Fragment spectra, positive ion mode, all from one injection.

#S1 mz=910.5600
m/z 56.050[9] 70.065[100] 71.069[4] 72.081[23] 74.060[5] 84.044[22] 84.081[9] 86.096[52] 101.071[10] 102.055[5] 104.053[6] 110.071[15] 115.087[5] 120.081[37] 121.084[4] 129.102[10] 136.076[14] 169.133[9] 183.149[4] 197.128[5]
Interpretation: By mass alone: 136.076 C8H10NO+, 129.102 C6H13N2O+, 120.081 C8H10N+, 110.071 C5H8N3+, 101.071 C4H9N2O+, 86.096 C5H12N+, 84.081 C5H10N+, 84.044 C4H6NO+, 74.060 C3H8NO+, 72.081 C4H10N+, 70.065 C4H8N+, 56.050 C3H6N+. Commonly read as 120.081 (phenylalanine immonium), 86.096 (leucine or isoleucine immonium), 84.044 (glutamate or glutamine fragment), though other structures fit. Observed at 6.1 min.

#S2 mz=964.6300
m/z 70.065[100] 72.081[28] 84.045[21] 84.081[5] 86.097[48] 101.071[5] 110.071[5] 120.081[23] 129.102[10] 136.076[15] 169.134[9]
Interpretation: By mass alone: 169.134 C9H17N2O+, 136.076 C8H10NO+, 129.102 C6H13N2O+, 120.081 C8H10N+, 110.071 C5H8N3+, 86.097 C5H12N+, 84.045 C4H6NO+, 72.081 C4H10N+, 70.065 C4H8N+. Commonly read as 120.081 (phenylalanine immonium), 86.097 (leucine or isoleucine immonium), 84.045 (glutamate or glutamine fragment), though other structures fit. Observed at 6.1 min.

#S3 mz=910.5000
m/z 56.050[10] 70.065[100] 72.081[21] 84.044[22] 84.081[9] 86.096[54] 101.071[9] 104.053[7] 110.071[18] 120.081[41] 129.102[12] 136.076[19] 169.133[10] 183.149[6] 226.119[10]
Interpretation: By mass alone: 169.133 C9H17N2O+, 136.076 C8H10NO+, 120.081 C8H10N+, 110.071 C5H8N3+, 101.071 C4H9N2O+, 86.096 C5H12N+, 84.081 C5H10N+, 84.044 C4H6NO+, 72.081 C4H10N+, 70.065 C4H8N+, 56.050 C3H6N+. Commonly read as 136.076 (tyrosine immonium), 120.081 (phenylalanine immonium), 110.071 (histidine immonium), though other structures fit. Observed at 6.3 min.

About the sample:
Organism or sample type: Escherichia coli
Mass spectrometer: Q Exactive
Study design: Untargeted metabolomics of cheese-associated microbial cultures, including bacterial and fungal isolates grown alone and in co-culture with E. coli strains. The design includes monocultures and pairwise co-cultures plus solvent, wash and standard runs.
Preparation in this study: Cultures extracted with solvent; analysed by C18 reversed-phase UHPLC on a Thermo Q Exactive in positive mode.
Method: C18 RP-UHPLC positive, Q Exactive
Data set: cheese cultures - Jan 2018
